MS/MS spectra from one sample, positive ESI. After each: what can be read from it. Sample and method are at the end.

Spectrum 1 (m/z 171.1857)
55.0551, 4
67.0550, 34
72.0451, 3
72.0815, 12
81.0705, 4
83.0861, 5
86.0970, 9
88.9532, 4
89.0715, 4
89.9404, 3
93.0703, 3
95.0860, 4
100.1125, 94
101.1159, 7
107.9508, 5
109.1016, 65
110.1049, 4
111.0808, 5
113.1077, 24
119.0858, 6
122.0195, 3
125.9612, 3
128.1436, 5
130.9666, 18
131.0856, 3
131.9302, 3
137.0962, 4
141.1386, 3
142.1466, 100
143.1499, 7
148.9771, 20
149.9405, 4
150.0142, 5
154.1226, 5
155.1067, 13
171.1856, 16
C10H23N2+; most likely C10H22N2 as [M+H]+. No structure assigned. tR 199 s.
Peak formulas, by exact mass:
- 171.1856 = precursor
- 128.1436 = C8H18N+ (C2H5N lost)
- 113.1077 = C6H13N2+ (C4H10 lost)
- 100.1125 = C6H14N+ (C4H9N lost)
- 86.0970 = C5H12N+ (C5H11N lost)
- 83.0861 = C6H11+ (C4H12N2 lost)
- 72.0815 = C4H10N+ (C6H13N lost)
- 67.0550 = C5H7+

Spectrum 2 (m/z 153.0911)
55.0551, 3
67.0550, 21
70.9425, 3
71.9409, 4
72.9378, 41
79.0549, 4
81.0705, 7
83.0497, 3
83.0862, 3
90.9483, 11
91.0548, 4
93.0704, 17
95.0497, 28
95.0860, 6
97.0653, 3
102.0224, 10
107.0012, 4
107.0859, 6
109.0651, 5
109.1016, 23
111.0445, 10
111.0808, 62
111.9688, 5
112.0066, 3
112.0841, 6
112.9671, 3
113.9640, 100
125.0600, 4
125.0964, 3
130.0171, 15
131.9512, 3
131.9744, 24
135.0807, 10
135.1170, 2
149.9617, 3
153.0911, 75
C9H13O2+; most likely C9H12O2 as [M+H]+. No structure assigned. tR 200 s.

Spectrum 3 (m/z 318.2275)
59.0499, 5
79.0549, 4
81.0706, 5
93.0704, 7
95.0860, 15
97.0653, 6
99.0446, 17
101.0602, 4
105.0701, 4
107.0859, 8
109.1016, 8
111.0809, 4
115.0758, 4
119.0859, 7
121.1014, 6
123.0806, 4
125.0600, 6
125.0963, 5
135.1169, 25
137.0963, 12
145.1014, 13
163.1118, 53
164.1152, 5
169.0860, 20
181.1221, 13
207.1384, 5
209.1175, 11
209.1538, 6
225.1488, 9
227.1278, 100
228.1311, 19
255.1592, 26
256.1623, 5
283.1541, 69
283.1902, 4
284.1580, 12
C16H32NO5+; most likely C16H28O5 as [M+NH4]+. No structure assigned. Much of the strong signal is not assigned to this ion. tR 200 s.

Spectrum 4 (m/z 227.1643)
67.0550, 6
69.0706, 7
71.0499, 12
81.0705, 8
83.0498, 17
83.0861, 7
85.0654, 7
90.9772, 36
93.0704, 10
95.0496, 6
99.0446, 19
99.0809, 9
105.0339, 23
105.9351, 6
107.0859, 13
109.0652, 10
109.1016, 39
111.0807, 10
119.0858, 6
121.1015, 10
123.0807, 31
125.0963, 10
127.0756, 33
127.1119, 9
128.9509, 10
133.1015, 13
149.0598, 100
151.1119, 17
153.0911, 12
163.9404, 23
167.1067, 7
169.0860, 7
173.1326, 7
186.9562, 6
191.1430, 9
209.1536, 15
C13H23O3+; most likely C13H22O3 as [M+H]+. No structure assigned. tR 201 s.
Peak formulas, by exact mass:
- 209.1536 = C13H21O2+ (H2O lost)
- 191.1430 = C13H19O+ (2 H2O lost)
- 173.1326 = C13H17+ (3 H2O lost)
- 169.0860 = C9H13O3+ (C4H10 lost)
- 167.1067 = C10H15O2+ (C3H8O lost)
- 153.0911 = C9H13O2+ (C4H10O lost)
- 151.1119 = C10H15O+ (C3H8O2 lost)
- 133.1015 = C10H13+ (C3H10O3 lost)
- 127.1119 = C8H15O+
- 127.0756 = C7H11O2+
- 125.0963 = C8H13O+
- 123.0807 = C8H11O+
- 121.1015 = C9H13+
- 119.0858 = C9H11+
- 111.0807 = C7H11O+
- 109.1016 = C8H13+
- 109.0652 = C7H9O+
- 107.0859 = C8H11+
- 105.0339 = C7H5O+
- 99.0809 = C6H11O+
- 99.0446 = C5H7O2+
- 95.0496 = C6H7O+
- 93.0704 = C7H9+
- 85.0654 = C5H9O+
- 83.0861 = C6H11+
- 83.0498 = C5H7O+
- 81.0705 = C6H9+
- 71.0499 = C4H7O+
- 69.0706 = C5H9+
- 67.0550 = C5H7+

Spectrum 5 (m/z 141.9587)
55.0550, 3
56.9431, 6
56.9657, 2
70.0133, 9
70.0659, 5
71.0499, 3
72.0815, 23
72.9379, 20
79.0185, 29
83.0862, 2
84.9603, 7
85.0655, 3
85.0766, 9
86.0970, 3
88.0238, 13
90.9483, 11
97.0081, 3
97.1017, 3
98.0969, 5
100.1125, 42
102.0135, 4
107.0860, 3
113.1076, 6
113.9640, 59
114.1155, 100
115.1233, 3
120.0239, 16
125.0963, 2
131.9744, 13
Probably not a sample metabolite as such: iron adduct ion, FeC3H4NO2+. This scan alone may not settle the call. tR 201 s.

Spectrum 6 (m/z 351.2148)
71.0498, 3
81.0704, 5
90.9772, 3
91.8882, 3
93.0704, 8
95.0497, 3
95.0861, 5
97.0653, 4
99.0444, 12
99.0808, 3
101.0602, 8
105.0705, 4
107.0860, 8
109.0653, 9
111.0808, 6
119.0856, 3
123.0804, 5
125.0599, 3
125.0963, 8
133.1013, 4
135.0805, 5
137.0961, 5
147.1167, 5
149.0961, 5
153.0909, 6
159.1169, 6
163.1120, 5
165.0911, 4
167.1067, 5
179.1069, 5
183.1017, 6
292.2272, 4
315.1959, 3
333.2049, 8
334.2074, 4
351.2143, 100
Best ion formula, uncertain: C18H32NaO5+. Another ion of the same compound would help confirm this. tR 201 s.
Peak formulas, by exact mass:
- 351.2143 = precursor
- 333.2049 = C18H30NaO4+ (H2O lost)
- 183.1017 = C10H15O3+
- 179.1069 = C11H15O2+
- 167.1067 = C10H15O2+
- 165.0911 = C10H13O2+
- 163.1120 = C11H15O+
- 159.1169 = C12H15+
- 153.0909 = C9H13O2+
- 149.0961 = C10H13O+
- 147.1167 = C11H15+
- 137.0961 = C9H13O+
- 135.0805 = C9H11O+
- 133.1013 = C10H13+
- 125.0963 = C8H13O+
- 125.0599 = C7H9O2+
- 123.0804 = C8H11O+
- 119.0856 = C9H11+
- 111.0808 = C7H11O+
- 109.0653 = C7H9O+
- 107.0860 = C8H11+
- 105.0705 = C8H9+
- 101.0602 = C5H9O2+
- 99.0808 = C6H11O+
- 99.0444 = C5H7O2+
- 97.0653 = C6H9O+
- 95.0861 = C7H11+
- 95.0497 = C6H7O+
- 93.0704 = C7H9+
- 81.0704 = C6H9+
- 71.0498 = C4H7O+

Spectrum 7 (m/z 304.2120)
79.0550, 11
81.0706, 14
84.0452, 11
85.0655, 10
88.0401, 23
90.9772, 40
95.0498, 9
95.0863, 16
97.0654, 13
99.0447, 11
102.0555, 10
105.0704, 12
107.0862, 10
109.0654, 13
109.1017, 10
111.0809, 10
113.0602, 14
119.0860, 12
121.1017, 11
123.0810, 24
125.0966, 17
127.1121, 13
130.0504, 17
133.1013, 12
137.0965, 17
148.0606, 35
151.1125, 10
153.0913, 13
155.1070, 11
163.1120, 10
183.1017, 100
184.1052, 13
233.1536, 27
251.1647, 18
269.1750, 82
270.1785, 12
Best ion formula, uncertain: C15H30NO5+. tR 202 s.
Peak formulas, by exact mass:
- 269.1750 = C15H25O4+ (H2O + NH3 lost)
- 251.1647 = C15H23O3+ (2 H2O + NH3 lost)
- 233.1536 = C15H21O2+ (H9NO3 lost)
- 163.1120 = C11H15O+
- 155.1070 = C9H15O2+
- 153.0913 = C9H13O2+
- 151.1125 = C10H15O+
- 137.0965 = C9H13O+
- 133.1013 = C10H13+
- 127.1121 = C8H15O+
- 125.0966 = C8H13O+
- 123.0810 = C8H11O+
- 121.1017 = C9H13+
- 119.0860 = C9H11+
- 113.0602 = C6H9O2+
- 111.0809 = C7H11O+
- 109.1017 = C8H13+
- 109.0654 = C7H9O+
- 107.0862 = C8H11+
- 105.0704 = C8H9+
- 99.0447 = C5H7O2+
- 97.0654 = C6H9O+
- 95.0863 = C7H11+
- 95.0498 = C6H7O+
- 85.0655 = C5H9O+
- 81.0706 = C6H9+
- 79.0550 = C6H7+

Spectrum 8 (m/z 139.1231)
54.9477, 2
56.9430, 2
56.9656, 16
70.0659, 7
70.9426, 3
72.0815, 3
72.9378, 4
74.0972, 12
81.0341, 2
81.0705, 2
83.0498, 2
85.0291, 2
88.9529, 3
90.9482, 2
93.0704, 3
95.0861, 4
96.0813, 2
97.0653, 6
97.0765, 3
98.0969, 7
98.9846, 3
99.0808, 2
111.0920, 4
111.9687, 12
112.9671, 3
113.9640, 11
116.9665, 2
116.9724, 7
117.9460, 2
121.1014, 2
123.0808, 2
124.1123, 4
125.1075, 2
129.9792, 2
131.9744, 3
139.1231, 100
Best ion formula, uncertain: C8H15N2+. This spectrum alone may not be enough to confirm it. tR 203 s.

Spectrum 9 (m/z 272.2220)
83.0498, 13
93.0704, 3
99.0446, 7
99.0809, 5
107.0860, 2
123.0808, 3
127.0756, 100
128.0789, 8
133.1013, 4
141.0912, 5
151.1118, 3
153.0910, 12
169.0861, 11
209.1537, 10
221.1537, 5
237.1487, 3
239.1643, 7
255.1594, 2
C15H30NO3+; most likely C15H26O3 as [M+NH4]+. No structure assigned. tR 203 s.
Peak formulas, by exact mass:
- 209.1537 = C13H21O2+ (C2H9NO lost)
- 141.0912 = C8H13O2+
- 127.0756 = C7H11O2+
- 99.0809 = C6H11O+
- 99.0446 = C5H7O2+
- 83.0498 = C5H7O+

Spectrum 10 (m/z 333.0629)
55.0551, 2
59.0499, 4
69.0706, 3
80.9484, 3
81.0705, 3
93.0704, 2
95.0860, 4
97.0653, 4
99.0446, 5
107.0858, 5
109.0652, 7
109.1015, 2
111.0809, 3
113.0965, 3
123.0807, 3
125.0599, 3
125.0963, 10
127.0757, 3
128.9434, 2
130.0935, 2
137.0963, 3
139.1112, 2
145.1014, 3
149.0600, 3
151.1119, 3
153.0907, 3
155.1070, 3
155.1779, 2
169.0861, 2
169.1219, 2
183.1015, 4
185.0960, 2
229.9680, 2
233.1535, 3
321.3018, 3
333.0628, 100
[M+Na]+ of C12H14N4O4S, probably Sulfadimethoxine, COc1cc(NS(=O)(=O)c2ccc(N)cc2)nc(OC)n1. Likely class: Benzene and substituted derivatives. Another ion of the same compound would help confirm this. tR 204 s.
Peak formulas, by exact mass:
- 333.0628 = precursor
- 185.0960 = C11H11N3+•
- 169.0861 = C9H13O3+
- 153.0907 = C9H13O2+
- 149.0600 = C9H9O2+
- 137.0963 = C9H13O+
- 127.0757 = C7H11O2+
- 125.0963 = C8H13O+
- 125.0599 = C7H9O2+
- 123.0807 = C8H11O+
- 111.0809 = C7H11O+
- 109.1015 = C8H13+
- 109.0652 = C7H9O+
- 107.0858 = C8H11+
- 99.0446 = C5H7O2+
- 97.0653 = C6H9O+
- 95.0860 = C7H11+
- 93.0704 = C7H9+
- 81.0705 = C6H9+
- 69.0706 = C5H9+
- 59.0499 = C3H7O+
- 55.0551 = C4H7+

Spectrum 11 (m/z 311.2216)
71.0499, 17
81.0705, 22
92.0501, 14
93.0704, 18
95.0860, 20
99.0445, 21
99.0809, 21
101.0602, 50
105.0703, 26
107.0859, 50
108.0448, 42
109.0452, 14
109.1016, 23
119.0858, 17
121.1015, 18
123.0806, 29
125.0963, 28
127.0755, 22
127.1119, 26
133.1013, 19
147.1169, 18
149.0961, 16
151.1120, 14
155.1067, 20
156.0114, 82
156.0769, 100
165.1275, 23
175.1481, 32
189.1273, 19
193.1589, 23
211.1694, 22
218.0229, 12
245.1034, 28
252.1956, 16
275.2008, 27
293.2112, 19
Ion formula C18H31O4+; adduct and structure open. tR 205 s.
Peak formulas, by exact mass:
- 293.2112 = C18H29O3+ (H2O lost)
- 275.2008 = C18H27O2+ (2 H2O lost)
- 211.1694 = C13H23O2+
- 193.1589 = C13H21O+
- 175.1481 = C13H19+
- 165.1275 = C11H17O+
- 155.1067 = C9H15O2+
- 151.1120 = C10H15O+
- 149.0961 = C10H13O+
- 147.1169 = C11H15+
- 133.1013 = C10H13+
- 127.1119 = C8H15O+
- 127.0755 = C7H11O2+
- 125.0963 = C8H13O+
- 123.0806 = C8H11O+
- 121.1015 = C9H13+
- 119.0858 = C9H11+
- 109.1016 = C8H13+
- 107.0859 = C8H11+
- 105.0703 = C8H9+
- 101.0602 = C5H9O2+
- 99.0809 = C6H11O+
- 99.0445 = C5H7O2+
- 95.0860 = C7H11+
- 93.0704 = C7H9+
- 81.0705 = C6H9+
- 71.0499 = C4H7O+

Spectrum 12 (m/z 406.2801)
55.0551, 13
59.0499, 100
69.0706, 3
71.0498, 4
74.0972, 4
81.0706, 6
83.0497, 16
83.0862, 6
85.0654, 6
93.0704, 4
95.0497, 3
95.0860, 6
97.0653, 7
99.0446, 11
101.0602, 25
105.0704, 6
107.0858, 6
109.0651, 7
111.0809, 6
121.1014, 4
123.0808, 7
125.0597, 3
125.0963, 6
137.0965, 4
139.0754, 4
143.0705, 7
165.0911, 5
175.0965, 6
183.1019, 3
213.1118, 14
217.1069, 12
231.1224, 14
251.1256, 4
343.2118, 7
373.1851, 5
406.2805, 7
C20H40NO7+; most likely C20H36O7 as [M+NH4]+. No structure assigned. tR 205 s.
Peak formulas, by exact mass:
- 406.2805 = precursor
- 343.2118 = C18H31O6+ (C2H9NO lost)
- 231.1224 = C11H19O5+
- 217.1069 = C10H17O5+
- 213.1118 = C11H17O4+
- 175.0965 = C8H15O4+
- 165.0911 = C10H13O2+
- 143.0705 = C7H11O3+
- 139.0754 = C8H11O2+
- 125.0963 = C8H13O+
- 123.0808 = C8H11O+
- 111.0809 = C7H11O+
- 109.0651 = C7H9O+
- 107.0858 = C8H11+
- 105.0704 = C8H9+
- 101.0602 = C5H9O2+
- 99.0446 = C5H7O2+
- 97.0653 = C6H9O+
- 95.0860 = C7H11+
- 85.0654 = C5H9O+
- 83.0862 = C6H11+
- 83.0497 = C5H7O+
- 81.0706 = C6H9+
- 59.0499 = C3H7O+
- 55.0551 = C4H7+

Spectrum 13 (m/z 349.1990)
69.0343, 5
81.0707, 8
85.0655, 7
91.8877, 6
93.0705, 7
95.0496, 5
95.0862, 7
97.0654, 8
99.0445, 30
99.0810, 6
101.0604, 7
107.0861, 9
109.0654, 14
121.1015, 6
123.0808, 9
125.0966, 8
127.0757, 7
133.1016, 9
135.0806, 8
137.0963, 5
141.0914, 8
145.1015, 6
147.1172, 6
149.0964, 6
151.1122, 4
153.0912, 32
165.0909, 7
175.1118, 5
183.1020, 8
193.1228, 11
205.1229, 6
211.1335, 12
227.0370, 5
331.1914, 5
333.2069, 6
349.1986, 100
C18H30NaO5+; most likely C18H30O5 as [M+Na]+. No structure assigned. tR 205 s.
Peak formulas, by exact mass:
- 349.1986 = precursor
- 211.1335 = C12H19O3+
- 205.1229 = C13H17O2+
- 193.1228 = C12H17O2+
- 183.1020 = C10H15O3+
- 175.1118 = C12H15O+
- 165.0909 = C10H13O2+
- 153.0912 = C9H13O2+
- 151.1122 = C10H15O+
- 149.0964 = C10H13O+
- 147.1172 = C11H15+
- 145.1015 = C11H13+
- 141.0914 = C8H13O2+
- 137.0963 = C9H13O+
- 135.0806 = C9H11O+
- 133.1016 = C10H13+
- 127.0757 = C7H11O2+
- 125.0966 = C8H13O+
- 123.0808 = C8H11O+
- 121.1015 = C9H13+
- 109.0654 = C7H9O+
- 107.0861 = C8H11+
- 101.0604 = C5H9O2+
- 99.0810 = C6H11O+
- 99.0445 = C5H7O2+
- 97.0654 = C6H9O+
- 95.0862 = C7H11+
- 95.0496 = C6H7O+
- 93.0705 = C7H9+
- 85.0655 = C5H9O+
- 81.0707 = C6H9+
- 69.0343 = C4H5O+

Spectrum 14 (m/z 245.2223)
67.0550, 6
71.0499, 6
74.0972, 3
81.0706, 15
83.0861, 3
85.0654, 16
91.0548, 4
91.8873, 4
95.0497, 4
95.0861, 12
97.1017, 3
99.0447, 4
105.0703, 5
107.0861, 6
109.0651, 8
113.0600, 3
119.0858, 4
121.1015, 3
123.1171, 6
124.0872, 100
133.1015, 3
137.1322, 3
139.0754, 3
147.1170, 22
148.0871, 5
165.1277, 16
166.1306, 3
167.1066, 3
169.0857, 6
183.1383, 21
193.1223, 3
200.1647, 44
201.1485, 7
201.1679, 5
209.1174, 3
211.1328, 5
Mass differences fit C2H7N to 200.1647. By mass alone: 123.1171 C9H15+, 85.0654 C5H9O+. Formula: undetermined. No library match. tR 206 s.

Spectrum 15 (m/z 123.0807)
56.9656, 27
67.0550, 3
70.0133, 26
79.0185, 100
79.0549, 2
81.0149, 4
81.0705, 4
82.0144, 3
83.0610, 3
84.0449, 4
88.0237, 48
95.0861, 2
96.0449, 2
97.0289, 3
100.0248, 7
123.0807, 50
C8H11O+; most likely C8H10O as [M+H]+. No structure assigned. tR 207 s.

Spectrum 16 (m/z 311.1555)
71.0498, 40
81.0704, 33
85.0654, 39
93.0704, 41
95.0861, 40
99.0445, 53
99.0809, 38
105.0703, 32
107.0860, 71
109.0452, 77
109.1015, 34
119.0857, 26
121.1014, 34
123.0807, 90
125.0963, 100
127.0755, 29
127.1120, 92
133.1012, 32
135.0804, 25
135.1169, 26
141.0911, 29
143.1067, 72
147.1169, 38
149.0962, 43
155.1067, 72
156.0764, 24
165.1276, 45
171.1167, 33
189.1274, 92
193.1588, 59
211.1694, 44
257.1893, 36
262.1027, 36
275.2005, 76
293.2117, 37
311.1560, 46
[M+H]+ of C19H19FN2O; best candidate, uncertain: N-desmethyl-citalopram, CNCCCC1(c2ccc(F)cc2)OCc2cc(C#N)ccc21. Likely class: Benzene and substituted derivatives. tR 207 s.
Peak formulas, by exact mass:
- 311.1560 = precursor
- 262.1027 = C18H13FN+ (CH7NO lost)
- 189.1274 = C13H17O+
- 171.1167 = C13H15+
- 165.1276 = C11H17O+
- 149.0962 = C10H13O+
- 147.1169 = C11H15+
- 135.1169 = C10H15+
- 135.0804 = C9H11O+
- 133.1012 = C10H13+
- 127.1120 = C8H15O+
- 125.0963 = C8H13O+
- 123.0807 = C8H11O+
- 121.1014 = C9H13+
- 119.0857 = C9H11+
- 109.1015 = C8H13+
- 109.0452 = C7H6F+
- 107.0860 = C8H11+
- 105.0703 = C8H9+
- 99.0809 = C6H11O+
- 95.0861 = C7H11+
- 85.0654 = C5H9O+
- 81.0704 = C6H9+
- 71.0498 = C4H7O+
Candidates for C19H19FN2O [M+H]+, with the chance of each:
- N-desmethyl-citalopram, CNCCCC1(c2ccc(F)cc2)OCc2cc(C#N)ccc21: 0.56
- [C-]#[N+]c1ccc2c(c1)COC2(CCCNC)c1ccc(F)cc1: 0.27
- other: 0.17

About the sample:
Source: Homo sapiens
Acquired on: Q Exactive
Study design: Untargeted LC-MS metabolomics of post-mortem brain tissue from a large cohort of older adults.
Material: brain tissue
Study: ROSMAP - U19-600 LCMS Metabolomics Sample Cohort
